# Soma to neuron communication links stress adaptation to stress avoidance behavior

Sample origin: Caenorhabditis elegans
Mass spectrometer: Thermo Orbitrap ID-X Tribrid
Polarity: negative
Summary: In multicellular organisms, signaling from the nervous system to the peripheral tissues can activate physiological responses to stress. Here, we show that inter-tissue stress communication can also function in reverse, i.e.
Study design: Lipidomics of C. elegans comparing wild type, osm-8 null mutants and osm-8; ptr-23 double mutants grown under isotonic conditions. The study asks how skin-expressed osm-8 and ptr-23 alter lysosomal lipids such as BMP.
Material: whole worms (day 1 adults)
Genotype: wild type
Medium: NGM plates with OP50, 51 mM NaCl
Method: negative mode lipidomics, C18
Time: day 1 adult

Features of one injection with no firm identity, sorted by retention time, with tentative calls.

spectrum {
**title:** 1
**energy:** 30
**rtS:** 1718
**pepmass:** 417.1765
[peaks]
[57.0343:26] = C3H5O-
[58.3267:21]
[59.0139:100] = C2H3O2-
[61.7604:22]
[158.7061:21]
[292.6814:21]
}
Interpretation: Ion formula C19H29O10-; adduct and structure open. The spectrum may be mixed.

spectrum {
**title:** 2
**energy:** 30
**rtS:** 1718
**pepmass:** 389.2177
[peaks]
[55.9043:16]
[59.0138:100] = C2H3O2-
[87.0083:23] = C3H3O3-
[99.9114:16]
[150.8251:17]
[307.0829:19]
[331.1711:18]
}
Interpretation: Best ion formula, uncertain: C19H33O8-. The spectrum may be mixed.

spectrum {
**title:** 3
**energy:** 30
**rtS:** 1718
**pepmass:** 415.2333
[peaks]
[59.0138:100] = C2H3O2-
[66.0569:19]
[84.0152:18]
[87.0089:42] = C3H3O3-
[88.0043:17]
[376.9955:21]
}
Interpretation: Best ion formula, uncertain: C21H35O8-. The spectrum may be mixed.
